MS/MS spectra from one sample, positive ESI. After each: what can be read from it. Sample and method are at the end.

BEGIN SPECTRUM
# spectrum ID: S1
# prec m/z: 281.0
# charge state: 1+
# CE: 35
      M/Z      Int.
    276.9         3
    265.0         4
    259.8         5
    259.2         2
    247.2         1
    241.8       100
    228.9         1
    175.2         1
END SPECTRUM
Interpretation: Reads as inorganic or metal-containing ion. (p = 0.65). It comes off at 577 s.

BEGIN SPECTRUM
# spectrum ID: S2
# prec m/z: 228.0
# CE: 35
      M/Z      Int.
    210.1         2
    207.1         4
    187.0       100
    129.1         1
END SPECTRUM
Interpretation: Reads as inorganic or metal-containing ion. (p = 0.65). It comes off at 495 s.

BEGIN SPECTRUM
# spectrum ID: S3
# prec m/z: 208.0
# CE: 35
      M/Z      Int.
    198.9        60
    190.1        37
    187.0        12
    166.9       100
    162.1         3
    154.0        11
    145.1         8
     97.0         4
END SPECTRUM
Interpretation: Reads as inorganic or metal-containing ion. (p = 0.65). It comes off at 583 s.

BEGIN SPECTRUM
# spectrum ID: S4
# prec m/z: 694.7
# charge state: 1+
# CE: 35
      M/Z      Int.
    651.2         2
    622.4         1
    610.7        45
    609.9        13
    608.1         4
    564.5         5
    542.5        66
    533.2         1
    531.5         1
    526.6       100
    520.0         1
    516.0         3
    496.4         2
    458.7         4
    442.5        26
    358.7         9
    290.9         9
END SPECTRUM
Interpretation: Reads as inorganic or metal-containing ion. (p = 0.65). It comes off at 648 s.

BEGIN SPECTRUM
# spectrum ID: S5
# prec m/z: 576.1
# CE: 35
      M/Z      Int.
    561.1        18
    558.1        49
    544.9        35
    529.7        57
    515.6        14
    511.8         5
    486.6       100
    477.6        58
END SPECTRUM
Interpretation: Reads as inorganic or metal-containing ion. (p = 0.65). It comes off at 3913 s.

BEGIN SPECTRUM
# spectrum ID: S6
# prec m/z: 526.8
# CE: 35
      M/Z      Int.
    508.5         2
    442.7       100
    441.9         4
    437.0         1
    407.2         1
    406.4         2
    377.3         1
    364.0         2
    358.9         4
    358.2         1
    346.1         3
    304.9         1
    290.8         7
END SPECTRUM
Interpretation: Reads as inorganic or metal-containing ion. (p = 0.65). It comes off at 652 s.

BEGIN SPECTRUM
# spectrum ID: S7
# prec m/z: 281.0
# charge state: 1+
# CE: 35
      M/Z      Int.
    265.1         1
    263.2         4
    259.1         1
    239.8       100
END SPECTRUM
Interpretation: Reads as inorganic or metal-containing ion. (p = 0.65). It comes off at 561 s.

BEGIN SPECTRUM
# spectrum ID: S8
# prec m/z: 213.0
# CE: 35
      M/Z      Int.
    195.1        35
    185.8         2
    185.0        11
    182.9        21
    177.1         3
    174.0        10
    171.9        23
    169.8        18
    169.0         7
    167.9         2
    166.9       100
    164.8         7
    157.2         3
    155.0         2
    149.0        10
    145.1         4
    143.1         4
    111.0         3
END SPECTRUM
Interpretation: Reads as inorganic or metal-containing ion. (p = 0.65). It comes off at 575 s.

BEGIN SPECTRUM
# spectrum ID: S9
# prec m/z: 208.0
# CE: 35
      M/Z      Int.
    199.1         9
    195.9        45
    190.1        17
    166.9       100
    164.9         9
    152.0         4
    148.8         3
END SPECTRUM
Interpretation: Reads as inorganic or metal-containing ion. (p = 0.65). It comes off at 558 s.

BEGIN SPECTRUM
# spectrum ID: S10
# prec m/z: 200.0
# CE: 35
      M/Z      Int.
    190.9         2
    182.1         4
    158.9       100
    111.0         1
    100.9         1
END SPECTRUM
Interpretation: Reads as inorganic or metal-containing ion. (p = 0.65). It comes off at 494 s.

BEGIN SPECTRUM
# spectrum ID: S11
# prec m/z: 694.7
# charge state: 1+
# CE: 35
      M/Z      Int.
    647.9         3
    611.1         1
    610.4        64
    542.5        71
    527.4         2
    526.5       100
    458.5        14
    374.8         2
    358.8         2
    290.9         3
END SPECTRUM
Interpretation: Reads as inorganic or metal-containing ion. (p = 0.65). It comes off at 651 s.

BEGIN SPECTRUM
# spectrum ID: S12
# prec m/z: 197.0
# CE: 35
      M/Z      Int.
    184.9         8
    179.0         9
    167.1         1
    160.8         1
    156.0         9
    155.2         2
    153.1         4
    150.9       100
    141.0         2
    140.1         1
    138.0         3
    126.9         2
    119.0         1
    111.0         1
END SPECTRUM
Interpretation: Reads as inorganic or metal-containing ion. (p = 0.65). It comes off at 578 s.

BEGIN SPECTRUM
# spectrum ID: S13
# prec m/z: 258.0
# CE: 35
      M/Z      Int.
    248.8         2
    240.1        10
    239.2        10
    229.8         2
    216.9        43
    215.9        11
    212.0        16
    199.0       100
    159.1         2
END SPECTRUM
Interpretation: Reads as inorganic or metal-containing ion. This scan alone may not settle the call. (p = 0.78). It comes off at 570 s.

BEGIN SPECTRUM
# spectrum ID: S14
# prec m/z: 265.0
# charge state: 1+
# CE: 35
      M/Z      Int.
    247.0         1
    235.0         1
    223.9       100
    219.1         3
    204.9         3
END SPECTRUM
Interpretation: Reads as inorganic or metal-containing ion. (p = 0.65). It comes off at 555 s.

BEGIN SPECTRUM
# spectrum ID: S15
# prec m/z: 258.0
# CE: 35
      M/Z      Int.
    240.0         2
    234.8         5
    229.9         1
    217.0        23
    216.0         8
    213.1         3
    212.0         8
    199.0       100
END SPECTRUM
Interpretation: Reads as inorganic or metal-containing ion. (p = 0.65). It comes off at 564 s.

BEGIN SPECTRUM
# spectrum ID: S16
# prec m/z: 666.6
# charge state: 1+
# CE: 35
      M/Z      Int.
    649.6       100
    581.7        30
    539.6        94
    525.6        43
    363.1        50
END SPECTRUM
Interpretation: Reads as inorganic or metal-containing ion. (p = 0.65). It comes off at 5998 s.

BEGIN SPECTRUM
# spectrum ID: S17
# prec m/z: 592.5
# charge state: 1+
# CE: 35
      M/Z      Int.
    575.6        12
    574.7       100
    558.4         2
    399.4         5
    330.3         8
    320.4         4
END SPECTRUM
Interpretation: Reads as inorganic or metal-containing ion. This scan alone may not settle the call. (p = 0.78). It comes off at 6078 s.

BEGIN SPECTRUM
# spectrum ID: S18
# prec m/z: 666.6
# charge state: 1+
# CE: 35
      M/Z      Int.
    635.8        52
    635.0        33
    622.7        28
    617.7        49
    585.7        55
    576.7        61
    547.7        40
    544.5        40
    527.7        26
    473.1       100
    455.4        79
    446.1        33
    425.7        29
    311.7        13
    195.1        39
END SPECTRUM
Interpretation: Reads as inorganic or metal-containing ion. (p = 0.65). It comes off at 6215 s.

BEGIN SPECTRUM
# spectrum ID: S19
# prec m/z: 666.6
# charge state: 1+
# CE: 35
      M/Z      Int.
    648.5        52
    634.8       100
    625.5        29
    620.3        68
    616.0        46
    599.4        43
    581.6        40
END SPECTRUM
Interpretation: Reads as inorganic or metal-containing ion. (p = 0.65). It comes off at 6192 s.

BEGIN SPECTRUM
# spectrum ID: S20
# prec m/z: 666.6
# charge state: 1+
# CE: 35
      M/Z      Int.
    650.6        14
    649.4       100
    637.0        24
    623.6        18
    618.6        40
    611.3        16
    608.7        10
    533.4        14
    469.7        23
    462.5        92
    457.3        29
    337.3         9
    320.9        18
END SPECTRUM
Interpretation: Reads as inorganic or metal-containing ion. (p = 0.65). It comes off at 6132 s.

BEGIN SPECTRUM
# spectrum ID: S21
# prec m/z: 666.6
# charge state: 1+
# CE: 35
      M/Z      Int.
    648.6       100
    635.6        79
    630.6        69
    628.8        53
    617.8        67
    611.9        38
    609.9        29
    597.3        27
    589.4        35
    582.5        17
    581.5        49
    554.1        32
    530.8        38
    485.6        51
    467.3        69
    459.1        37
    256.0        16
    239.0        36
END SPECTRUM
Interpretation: Reads as inorganic or metal-containing ion. (p = 0.65). It comes off at 6139 s.

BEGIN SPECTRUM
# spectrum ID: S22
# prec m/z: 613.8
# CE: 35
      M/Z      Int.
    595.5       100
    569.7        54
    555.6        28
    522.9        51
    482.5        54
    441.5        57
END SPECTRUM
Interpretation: Reads as inorganic or metal-containing ion. (p = 0.65). It comes off at 3650 s.

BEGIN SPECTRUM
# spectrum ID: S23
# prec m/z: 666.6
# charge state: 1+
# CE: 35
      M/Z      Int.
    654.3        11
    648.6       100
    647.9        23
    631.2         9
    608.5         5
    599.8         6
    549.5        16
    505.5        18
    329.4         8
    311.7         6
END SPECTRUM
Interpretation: Reads as inorganic or metal-containing ion. (p = 0.65). It comes off at 6166 s.

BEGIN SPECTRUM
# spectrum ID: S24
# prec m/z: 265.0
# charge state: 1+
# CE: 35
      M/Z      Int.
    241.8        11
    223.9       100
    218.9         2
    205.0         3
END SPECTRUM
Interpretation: Reads as inorganic or metal-containing ion. (p = 0.65). It comes off at 558 s.

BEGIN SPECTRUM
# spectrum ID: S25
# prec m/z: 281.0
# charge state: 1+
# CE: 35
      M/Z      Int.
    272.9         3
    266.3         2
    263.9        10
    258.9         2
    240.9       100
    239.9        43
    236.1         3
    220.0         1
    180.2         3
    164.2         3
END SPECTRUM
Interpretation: Reads as inorganic or metal-containing ion. (p = 0.65). It comes off at 567 s.

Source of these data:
Listed for the study as a whole: food metagenome, blank sample
Mass spectrometer: LTQ-FT (Thermo Fisher Scientific)
This injection: organism: food metagenome; food: Honey
Project: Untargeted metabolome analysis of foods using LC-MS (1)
